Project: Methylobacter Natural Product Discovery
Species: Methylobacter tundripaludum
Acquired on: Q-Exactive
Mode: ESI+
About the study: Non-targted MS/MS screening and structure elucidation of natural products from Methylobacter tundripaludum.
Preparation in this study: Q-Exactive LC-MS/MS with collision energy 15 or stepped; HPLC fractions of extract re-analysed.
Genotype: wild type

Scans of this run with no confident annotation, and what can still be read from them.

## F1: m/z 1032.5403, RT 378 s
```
84.0447: 168 "C4H6NO+"
101.0711: 375 "C4H9N2O+"
140.0708: 169 "C7H10NO2+"
146.0926: 223 "C5H12N3O2+"
168.0659: 999 "C8H10NO3+"
169.1339: 531 "C9H17N2O+"
183.1496: 328 "C10H19N2O+"
197.1289: 334 "C10H17N2O2+"
211.1447: 365 "C11H19N2O2+"
239.1143: 298 "C10H15N4O3+"
240.0984: 176
256.1335: 193 "C16H18NO2+"
257.1248: 324
284.1282: 210 "C17H18NO3+"
```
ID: Tentative composition C52H74N9O13+. (p = 0.66)

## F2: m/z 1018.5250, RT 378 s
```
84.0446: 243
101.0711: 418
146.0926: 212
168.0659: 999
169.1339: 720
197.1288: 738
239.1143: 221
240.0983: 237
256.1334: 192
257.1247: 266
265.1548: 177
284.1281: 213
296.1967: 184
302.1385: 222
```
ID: Low-mass fragments fit 169.1339 C9H17N2O+, 168.0659 C8H10NO3+, 101.0711 C4H9N2O+, 84.0446 C4H6NO+. Commonly read as 84.0446 (glutamate or glutamine fragment), though other structures fit.

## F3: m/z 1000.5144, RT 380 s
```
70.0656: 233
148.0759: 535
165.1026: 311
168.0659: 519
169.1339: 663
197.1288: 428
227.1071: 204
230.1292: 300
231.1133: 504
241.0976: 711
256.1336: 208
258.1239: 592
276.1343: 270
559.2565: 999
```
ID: Low-mass fragments fit 169.1339 C9H17N2O+, 168.0659 C8H10NO3+, 165.1026 C9H13N2O+, 70.0656 C4H8N+. Commonly read as 70.0656 (proline immonium), though other structures fit.

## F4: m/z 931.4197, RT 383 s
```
84.0446: 237 "C4H6NO+"
121.0650: 915 "C8H9O+"
139.0504: 573 "C6H7N2O2+"
147.0807: 501 "C10H11O+"
158.0927: 216 "C6H12N3O2+"
173.0964: 675 "C12H13O+"
175.0869: 671 "C10H11N2O+"
210.0876: 659 "C9H12N3O3+"
225.0663: 291 "C13H9N2O2+"
243.0766: 575 "C13H11N2O3+"
246.1239: 999 "C13H16N3O2+"
256.1082: 664 "C14H14N3O2+"
274.1187: 458 "C14H16N3O3+"
282.0872: 498 "C15H12N3O3+"
```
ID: Tentative composition C46H59N8O13+. (p = 0.59)

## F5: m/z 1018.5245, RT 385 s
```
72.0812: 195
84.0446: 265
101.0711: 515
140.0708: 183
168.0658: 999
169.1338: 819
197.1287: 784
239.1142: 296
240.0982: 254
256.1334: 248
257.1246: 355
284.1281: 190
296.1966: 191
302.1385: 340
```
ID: Low-mass fragments fit 169.1338 C9H17N2O+, 168.0658 C8H10NO3+, 140.0708 C7H10NO2+, 101.0711 C4H9N2O+, 84.0446 C4H6NO+, 72.0812 C4H10N+. Commonly read as 84.0446 (glutamate or glutamine fragment), though other structures fit.

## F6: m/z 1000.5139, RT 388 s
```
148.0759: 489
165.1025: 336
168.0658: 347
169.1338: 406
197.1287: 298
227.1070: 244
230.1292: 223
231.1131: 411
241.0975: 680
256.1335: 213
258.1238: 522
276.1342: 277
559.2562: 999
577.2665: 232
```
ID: Low-mass fragments fit 169.1338 C9H17N2O+, 168.0658 C8H10NO3+, 165.1025 C9H13N2O+.

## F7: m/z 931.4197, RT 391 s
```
121.0650: 638 "C8H9O+"
139.0504: 284 "C6H7N2O2+"
147.0807: 459 "C10H11O+"
157.0765: 201 "C10H9N2+"
173.0965: 439 "C12H13O+"
175.0869: 380 "C10H11N2O+"
210.0878: 461 "C9H12N3O3+"
225.0665: 233 "C13H9N2O2+"
242.0928: 396 "C13H12N3O2+"
243.0766: 477 "C13H11N2O3+"
246.1240: 999 "C13H16N3O2+"
274.1188: 355 "C14H16N3O3+"
282.0873: 413 "C15H12N3O3+"
502.2553: 185
```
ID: Tentative composition C46H59N8O13+. (p = 0.59)

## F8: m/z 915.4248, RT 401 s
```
121.0649: 723 "C8H9O+"
139.0503: 247 "C6H7N2O2+"
147.0807: 378 "C10H11O+"
158.0927: 250 "C6H12N3O2+"
173.0964: 999 "C12H13O+"
175.0869: 195 "C10H11N2O+"
210.0877: 284 "C9H12N3O3+"
242.0927: 290 "C13H12N3O2+"
243.0766: 471 "C13H11N2O3+"
246.1238: 424 "C13H16N3O2+"
256.1081: 263 "C14H14N3O2+"
274.1186: 239 "C14H16N3O3+"
282.0872: 284 "C15H12N3O3+"
293.1534: 183 "C20H21O2+"
```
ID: Tentative composition C46H59N8O12+. This scan alone may not settle the call. (p = 0.73)

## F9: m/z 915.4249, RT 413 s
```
99.0554: 999 "C4H7N2O+"
121.0649: 670 "C8H9O+"
130.0653: 317 "C9H8N+"
139.0504: 360 "C6H7N2O2+"
142.0501: 165 "C6H8NO3+"
147.0807: 279 "C10H11O+"
159.0920: 240 "C10H11N2+"
170.0603: 171 "C11H8NO+"
173.0965: 488 "C12H13O+"
187.0869: 541 "C11H11N2O+"
210.0877: 612 "C9H12N3O3+"
258.1239: 345 "C14H16N3O2+"
291.1380: 165
502.2555: 176
```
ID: Likely formula C46H58N8O12 ([M+H]+, ion C46H59N8O12+). (p = 0.73)

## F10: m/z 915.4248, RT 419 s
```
99.0553: 999 "C4H7N2O+"
121.0648: 561 "C8H9O+"
130.0652: 291 "C9H8N+"
139.0502: 251 "C6H7N2O2+"
147.0805: 270 "C10H11O+"
158.0927: 118 "C6H12N3O2+"
159.0918: 211 "C10H11N2+"
173.0963: 513 "C12H13O+"
187.0867: 370 "C11H11N2O+"
210.0875: 426 "C9H12N3O3+"
227.0816: 86 "C13H11N2O2+"
258.1237: 337 "C14H16N3O2+"
309.1479: 181 "C20H21O3+"
502.2549: 100
```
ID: Likely formula C46H58N8O12 ([M+H]+, ion C46H59N8O12+). (p = 0.70)

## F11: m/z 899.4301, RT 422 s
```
99.0555: 761 "C4H7N2O+"
121.0650: 795 "C8H9O+"
139.0505: 259 "C6H7N2O2+"
147.0808: 521 "C10H11O+"
158.0731: 142 "C11H10O+•"
158.0928: 408 "C6H12N3O2+"
159.0809: 163 "C11H11O+"
173.0965: 999 "C12H13O+"
187.0870: 367 "C11H11N2O+"
210.0878: 310 "C9H12N3O3+"
258.1241: 439 "C14H16N3O2+"
270.1855: 198 "C18H24NO+"
293.1536: 299 "C20H21O2+"
315.1451: 210
```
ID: Tentative composition C46H59N8O11+. (p = 0.56)

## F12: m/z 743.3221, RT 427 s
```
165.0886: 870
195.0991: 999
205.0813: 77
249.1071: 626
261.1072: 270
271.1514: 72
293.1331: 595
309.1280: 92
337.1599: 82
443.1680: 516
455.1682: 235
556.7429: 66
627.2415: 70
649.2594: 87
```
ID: No confident match or formula.

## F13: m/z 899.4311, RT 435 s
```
84.0445: 192 "C4H6NO+"
99.0553: 757 "C4H7N2O+"
121.0648: 848 "C8H9O+"
130.0652: 193 "C9H8N+"
139.0502: 190 "C6H7N2O2+"
147.0804: 519 "C10H11O+"
158.0728: 191 "C11H10O+•"
158.0925: 419 "C6H12N3O2+"
173.0962: 999 "C12H13O+"
187.0867: 433 "C11H11N2O+"
210.0874: 285 "C9H12N3O3+"
258.1235: 465 "C14H16N3O2+"
265.1585: 177 "C19H21O+"
293.1532: 177 "C20H21O2+"
```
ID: Tentative composition C46H59N8O11+. (p = 0.56)

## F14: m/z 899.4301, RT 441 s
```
99.0552: 764 "C4H7N2O+"
121.0647: 733 "C8H9O+"
130.0651: 235 "C9H8N+"
139.0502: 294 "C6H7N2O2+"
147.0803: 425 "C10H11O+"
158.0924: 360 "C6H12N3O2+"
159.0917: 222 "C10H11N2+"
173.0961: 999 "C12H13O+"
187.0865: 245 "C11H11N2O+"
210.0873: 268 "C9H12N3O3+"
258.1234: 281 "C14H16N3O2+"
270.1846: 159 "C18H24NO+"
293.1529: 251 "C20H21O2+"
311.1636: 197 "C20H23O3+"
```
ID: Tentative composition C46H59N8O11+. (p = 0.56)

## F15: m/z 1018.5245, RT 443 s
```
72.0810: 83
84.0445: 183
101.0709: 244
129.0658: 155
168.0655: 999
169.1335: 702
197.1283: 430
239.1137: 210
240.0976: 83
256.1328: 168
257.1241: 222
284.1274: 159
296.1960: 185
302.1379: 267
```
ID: Low-mass fragments fit 129.0658 C5H9N2O2+, 101.0709 C4H9N2O+, 84.0445 C4H6NO+, 72.0810 C4H10N+. Commonly read as 84.0445 (glutamate or glutamine fragment), though other structures fit.
